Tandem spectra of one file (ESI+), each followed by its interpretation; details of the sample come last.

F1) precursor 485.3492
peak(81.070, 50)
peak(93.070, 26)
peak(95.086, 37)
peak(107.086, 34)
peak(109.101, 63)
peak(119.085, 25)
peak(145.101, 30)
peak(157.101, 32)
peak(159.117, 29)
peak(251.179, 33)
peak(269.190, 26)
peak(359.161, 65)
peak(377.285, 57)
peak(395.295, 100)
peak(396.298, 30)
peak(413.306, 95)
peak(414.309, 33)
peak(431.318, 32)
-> Tentative composition C27H49O7+. Confidence 0.59. It comes off at 3.2 min.

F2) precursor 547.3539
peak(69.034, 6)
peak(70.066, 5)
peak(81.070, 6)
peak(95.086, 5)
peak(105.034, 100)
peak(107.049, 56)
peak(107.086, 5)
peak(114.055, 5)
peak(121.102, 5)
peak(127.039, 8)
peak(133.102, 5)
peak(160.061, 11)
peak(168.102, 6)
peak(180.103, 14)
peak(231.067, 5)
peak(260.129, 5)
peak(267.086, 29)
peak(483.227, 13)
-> Candidate ion formulas, none certain: C34H47N2O4+ 0.22. By mass alone: 114.055 C5H8NO2+, 81.070 C6H9+, 69.034 C4H5O+. It comes off at 3.4 min.

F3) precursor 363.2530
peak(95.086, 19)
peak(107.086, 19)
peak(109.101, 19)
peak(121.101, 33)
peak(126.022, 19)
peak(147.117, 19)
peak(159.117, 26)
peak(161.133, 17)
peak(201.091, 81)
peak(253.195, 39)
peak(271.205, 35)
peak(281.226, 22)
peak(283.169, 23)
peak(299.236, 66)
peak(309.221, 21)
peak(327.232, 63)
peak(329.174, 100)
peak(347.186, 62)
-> C22H35O4+; most likely C22H34O4 as [M+H]+. No structure assigned. Class: Steroids and steroid derivatives. Confidence 0.77. It comes off at 3.4 min.
Ranked candidates for C22H34O4 [M+H]+: CC(C(=O)O)C1CCC2C3CCC4CC(O)CCC4(C)C3C(=O)CC12C (0.20); CC1CCC2C3CCC(C(C)C(=O)O)C3(C)CC(=O)C23CCCC(C1)O3 (0.07); CC1C(=O)OC2CC3C4CCC5CC(O)C(O)CC5(C)C4CCC3(C)C21 (0.06); not listed (0.67)

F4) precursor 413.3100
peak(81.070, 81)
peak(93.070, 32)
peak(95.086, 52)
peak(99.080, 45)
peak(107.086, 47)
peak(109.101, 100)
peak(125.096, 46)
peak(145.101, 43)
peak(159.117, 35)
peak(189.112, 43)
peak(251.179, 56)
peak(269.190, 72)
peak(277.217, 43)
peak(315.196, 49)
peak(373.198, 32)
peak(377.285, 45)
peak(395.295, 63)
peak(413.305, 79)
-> Candidate ion formulas, none certain: C21H41N4O4+ 0.37. By mass alone: 145.101 C11H13+, 109.101 C8H13+, 107.086 C8H11+, 95.086 C7H11+, 81.070 C6H9+. It comes off at 3.2 min.

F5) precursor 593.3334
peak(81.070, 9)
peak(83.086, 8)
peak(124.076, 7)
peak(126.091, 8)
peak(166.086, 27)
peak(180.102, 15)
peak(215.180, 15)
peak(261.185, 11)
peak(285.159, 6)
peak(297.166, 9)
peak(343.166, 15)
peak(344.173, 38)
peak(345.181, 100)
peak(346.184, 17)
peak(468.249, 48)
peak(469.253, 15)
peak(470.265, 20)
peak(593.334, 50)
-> Tentatively Urobilinogen, CCC1=C(C)C(Cc2[nH]c(Cc3[nH]c(CC4NC(=O)C(C)=C4CC)c(C)c3CCC(=O)O)c(CCC(=O)O)c2C)NC1=O (C33H44N4O6, [M+H]+). Class: Tetrapyrroles and derivatives. Confidence 0.52. It comes off at 3.2 min.
Ranked candidates for C33H44N4O6 [M+H]+: Urobilinogen, CCC1=C(C)C(Cc2[nH]c(Cc3[nH]c(CC4NC(=O)C(C)=C4CC)c(C)c3CCC(=O)O)c(CCC(=O)O)c2C)NC1=O (0.52); not listed (0.48)

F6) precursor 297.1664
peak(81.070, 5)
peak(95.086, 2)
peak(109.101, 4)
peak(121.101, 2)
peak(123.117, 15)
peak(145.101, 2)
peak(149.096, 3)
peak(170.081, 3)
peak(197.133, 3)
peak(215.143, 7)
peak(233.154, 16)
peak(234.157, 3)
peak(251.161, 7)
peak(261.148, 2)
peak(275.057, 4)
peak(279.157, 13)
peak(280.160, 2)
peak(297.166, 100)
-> Tentative composition C14H26NaO5+. This scan alone may not settle the call. Confidence 0.73. It comes off at 3.2 min.

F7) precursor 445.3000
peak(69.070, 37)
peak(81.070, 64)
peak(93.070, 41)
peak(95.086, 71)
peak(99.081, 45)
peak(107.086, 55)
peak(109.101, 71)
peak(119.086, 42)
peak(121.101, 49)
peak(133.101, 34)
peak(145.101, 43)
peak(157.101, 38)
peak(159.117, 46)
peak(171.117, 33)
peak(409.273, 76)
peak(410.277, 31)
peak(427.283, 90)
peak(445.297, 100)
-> By mass alone: 159.117 C12H15+, 109.101 C8H13+, 107.086 C8H11+, 95.086 C7H11+, 81.070 C6H9+. It comes off at 3.2 min.

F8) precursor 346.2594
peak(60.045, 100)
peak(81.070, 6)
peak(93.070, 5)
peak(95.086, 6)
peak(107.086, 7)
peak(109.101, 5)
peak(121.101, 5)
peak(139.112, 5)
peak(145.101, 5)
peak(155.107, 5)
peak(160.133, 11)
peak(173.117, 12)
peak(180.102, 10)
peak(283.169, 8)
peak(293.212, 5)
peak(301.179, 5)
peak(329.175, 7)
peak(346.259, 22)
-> Tentative composition C18H36NO5+. This scan alone may not settle the call. Confidence 0.90. It comes off at 3.2 min.

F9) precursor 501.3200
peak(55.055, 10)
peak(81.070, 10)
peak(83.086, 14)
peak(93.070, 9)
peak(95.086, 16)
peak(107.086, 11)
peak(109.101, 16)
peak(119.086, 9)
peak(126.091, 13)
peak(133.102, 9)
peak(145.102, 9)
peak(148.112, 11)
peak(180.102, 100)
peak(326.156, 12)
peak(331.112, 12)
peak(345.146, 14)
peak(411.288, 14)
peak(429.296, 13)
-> Tentative composition C28H46NaO6+. Another ion of the same compound would help confirm this. Some main peaks are unassigned, so the spectrum may be mixed. It comes off at 3.3 min.

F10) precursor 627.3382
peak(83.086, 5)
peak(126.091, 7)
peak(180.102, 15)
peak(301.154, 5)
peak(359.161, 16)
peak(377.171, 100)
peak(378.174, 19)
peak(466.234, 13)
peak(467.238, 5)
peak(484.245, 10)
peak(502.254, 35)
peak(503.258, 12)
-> Tentative composition C33H47N4O8+. Confidence 0.63. It comes off at 3.2 min.

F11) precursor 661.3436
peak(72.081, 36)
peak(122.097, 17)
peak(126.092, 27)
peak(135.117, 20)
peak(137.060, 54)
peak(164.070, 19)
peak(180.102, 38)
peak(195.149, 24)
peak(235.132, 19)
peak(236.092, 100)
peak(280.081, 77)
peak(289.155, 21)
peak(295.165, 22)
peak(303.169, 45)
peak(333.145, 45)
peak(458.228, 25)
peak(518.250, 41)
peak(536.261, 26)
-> Tentative composition C33H49N4O10+. This scan alone may not settle the call. Confidence 0.69. It comes off at 3.5 min.

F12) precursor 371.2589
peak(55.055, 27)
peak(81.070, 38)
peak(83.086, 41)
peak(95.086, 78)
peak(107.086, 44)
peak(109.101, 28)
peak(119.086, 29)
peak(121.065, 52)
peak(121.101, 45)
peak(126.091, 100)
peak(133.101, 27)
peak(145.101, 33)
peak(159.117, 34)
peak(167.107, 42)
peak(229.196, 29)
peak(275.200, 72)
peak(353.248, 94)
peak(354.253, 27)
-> Neutral losses: H2O to 353.248. By mass alone: 159.117 C12H15+, 107.086 C8H11+, 95.086 C7H11+, 83.086 C6H11+, 81.070 C6H9+. It comes off at 3.2 min.

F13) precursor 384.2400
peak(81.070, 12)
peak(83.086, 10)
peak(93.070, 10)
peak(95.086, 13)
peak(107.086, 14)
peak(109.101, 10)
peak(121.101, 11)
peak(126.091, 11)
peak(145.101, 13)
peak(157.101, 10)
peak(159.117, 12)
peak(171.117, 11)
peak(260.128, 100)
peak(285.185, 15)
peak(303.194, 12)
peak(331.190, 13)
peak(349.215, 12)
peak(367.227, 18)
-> C20H34NO6+; most likely C20H30O6 as [M+NH4]+. No structure assigned. This scan alone may not settle the call. Confidence 0.78. It comes off at 3.5 min.

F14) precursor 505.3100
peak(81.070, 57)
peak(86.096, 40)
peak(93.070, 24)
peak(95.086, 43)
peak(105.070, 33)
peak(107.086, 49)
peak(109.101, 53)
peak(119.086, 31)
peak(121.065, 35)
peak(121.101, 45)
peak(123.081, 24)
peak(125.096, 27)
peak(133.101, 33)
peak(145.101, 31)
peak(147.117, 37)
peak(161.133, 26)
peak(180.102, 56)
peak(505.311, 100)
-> Candidate ion formulas, none certain: C28H45N2O4S+ 0.27. By mass alone: 109.101 C8H13+, 107.086 C8H11+, 95.086 C7H11+, 86.096 C5H12N+, 81.070 C6H9+. It comes off at 3.3 min.

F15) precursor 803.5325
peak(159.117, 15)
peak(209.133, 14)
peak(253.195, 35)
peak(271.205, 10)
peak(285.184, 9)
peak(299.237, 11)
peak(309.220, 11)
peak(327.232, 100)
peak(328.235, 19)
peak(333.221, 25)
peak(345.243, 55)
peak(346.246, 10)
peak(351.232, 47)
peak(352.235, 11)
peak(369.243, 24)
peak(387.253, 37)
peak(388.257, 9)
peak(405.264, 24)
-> By mass alone: 159.117 C12H15+. It comes off at 3.5 min.

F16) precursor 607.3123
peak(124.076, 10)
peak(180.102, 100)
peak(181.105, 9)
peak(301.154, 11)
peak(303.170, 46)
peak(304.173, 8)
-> Tentative composition C33H43N4O7+. Class: Tetrapyrroles and derivatives. Confidence 0.89. It comes off at 3.5 min.

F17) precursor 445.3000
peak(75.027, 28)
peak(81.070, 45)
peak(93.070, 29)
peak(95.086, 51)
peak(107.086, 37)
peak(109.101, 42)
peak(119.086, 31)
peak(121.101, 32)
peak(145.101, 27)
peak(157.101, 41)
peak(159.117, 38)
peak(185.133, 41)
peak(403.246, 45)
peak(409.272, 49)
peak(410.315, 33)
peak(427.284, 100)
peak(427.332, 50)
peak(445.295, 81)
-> By mass alone: 159.117 C12H15+, 157.101 C12H13+, 109.101 C8H13+, 95.086 C7H11+, 81.070 C6H9+. It comes off at 3.6 min.

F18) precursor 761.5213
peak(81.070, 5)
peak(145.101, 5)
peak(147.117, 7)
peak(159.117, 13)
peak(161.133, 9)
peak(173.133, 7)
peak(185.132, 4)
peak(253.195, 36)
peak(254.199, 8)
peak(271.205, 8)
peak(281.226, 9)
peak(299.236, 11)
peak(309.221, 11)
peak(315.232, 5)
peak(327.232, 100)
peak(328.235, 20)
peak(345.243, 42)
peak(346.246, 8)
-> Tentative composition C44H73O10+. Confidence 0.75. It comes off at 3.4 min.
Ranked candidates for C22H36O5 [2M+H]+: Bisnorcholic acid, CC(C(=O)O)C1CCC2C3C(O)CC4CC(O)CCC4(C)C3CC(O)C12C (0.30); Dinoravicholic acid, CC(C(=O)O)C1C(O)CC2C3C(O)CC4CC(O)CCC4(C)C3CCC21C (0.13); Dinorhyocholic acid, CC(C(=O)O)C1CCC2C3C(O)C(O)C4CC(O)CCC4(C)C3CCC12C (0.04); not listed (0.53)

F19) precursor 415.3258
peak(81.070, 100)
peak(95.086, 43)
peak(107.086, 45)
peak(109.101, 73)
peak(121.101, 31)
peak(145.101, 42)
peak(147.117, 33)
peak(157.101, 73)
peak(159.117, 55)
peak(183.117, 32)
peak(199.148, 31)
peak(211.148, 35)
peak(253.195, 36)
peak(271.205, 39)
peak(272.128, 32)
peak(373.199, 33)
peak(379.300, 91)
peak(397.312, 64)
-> By mass alone: 159.117 C12H15+, 157.101 C12H13+, 109.101 C8H13+, 107.086 C8H11+, 81.070 C6H9+. It comes off at 3.4 min.

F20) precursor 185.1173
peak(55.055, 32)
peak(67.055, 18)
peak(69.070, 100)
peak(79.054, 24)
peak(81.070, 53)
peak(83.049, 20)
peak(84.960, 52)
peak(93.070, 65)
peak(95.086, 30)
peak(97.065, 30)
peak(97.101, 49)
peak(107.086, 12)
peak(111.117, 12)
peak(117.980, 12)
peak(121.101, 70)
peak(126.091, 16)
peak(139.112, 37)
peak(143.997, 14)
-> C10H17O3+; most likely C10H16O3 as [M+H]+. No structure assigned. Confidence 0.78. It comes off at 3.2 min.
Ranked candidates: Sebacic acid, O=C(O)CCCCCCCCC(=O)O as [M+H-H2O]+ (0.18); oxacycloundecane-2,11-dione, O=C1CCCCCCCCC(=O)O1 as [M+H]+ (0.03); not listed (0.79)

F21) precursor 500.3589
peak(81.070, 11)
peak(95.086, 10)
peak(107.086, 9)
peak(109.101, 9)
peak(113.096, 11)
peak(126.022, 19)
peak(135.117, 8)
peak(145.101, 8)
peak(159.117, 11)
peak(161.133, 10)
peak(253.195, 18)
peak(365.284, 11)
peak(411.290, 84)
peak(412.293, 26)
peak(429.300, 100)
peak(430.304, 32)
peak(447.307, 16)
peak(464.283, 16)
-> [M+NH4]+ of C27H46O7; a weak lead is CC(CCC(=O)C(O)C(O)CO)C1CCC2C3C(O)CC4CC(O)CCC4(C)C3CC(O)C12C or something close to it. Class: Steroids and steroid derivatives. Confidence 0.50. It comes off at 3.5 min.

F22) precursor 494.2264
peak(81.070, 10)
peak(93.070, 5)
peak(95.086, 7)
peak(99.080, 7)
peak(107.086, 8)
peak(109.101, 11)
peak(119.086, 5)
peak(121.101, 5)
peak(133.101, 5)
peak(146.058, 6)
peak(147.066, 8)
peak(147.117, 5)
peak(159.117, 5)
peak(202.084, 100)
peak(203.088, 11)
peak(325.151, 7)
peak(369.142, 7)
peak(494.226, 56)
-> By mass alone: 133.101 C10H13+, 109.101 C8H13+, 107.086 C8H11+, 95.086 C7H11+, 81.070 C6H9+. It comes off at 3.2 min.

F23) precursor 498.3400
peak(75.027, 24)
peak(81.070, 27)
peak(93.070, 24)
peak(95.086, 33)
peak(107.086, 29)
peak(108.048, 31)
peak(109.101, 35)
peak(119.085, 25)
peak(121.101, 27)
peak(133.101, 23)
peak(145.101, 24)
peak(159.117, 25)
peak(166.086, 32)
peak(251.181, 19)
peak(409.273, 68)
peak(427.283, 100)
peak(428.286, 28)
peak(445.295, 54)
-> Tentative composition C27H48NO7+. This scan alone may not settle the call. Confidence 0.72. It comes off at 3.3 min.

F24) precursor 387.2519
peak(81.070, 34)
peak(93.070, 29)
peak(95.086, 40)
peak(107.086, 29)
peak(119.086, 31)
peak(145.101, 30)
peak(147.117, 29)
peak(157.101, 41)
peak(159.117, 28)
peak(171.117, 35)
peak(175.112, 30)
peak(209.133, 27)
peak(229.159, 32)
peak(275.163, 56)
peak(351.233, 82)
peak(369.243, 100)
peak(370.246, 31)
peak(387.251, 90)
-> The ion is C24H35O4+. This scan alone may not settle the call. Confidence 0.95. It comes off at 3.3 min.

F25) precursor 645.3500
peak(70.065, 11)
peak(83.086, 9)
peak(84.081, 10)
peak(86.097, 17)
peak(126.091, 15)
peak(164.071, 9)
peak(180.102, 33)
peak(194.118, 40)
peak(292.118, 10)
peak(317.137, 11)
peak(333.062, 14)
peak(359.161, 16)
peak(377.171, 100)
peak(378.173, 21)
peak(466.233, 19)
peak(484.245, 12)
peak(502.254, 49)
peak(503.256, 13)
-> C33H49N4O9+; most likely C33H48N4O9 as [M+H]+. No structure assigned. Confidence 0.74. It comes off at 3.1 min.

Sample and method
Sample origin: Rattus norvegicus
Mass spectrometer: Q Exactive
Run details: material: feces
Project: ONR RatStudy
MassIVE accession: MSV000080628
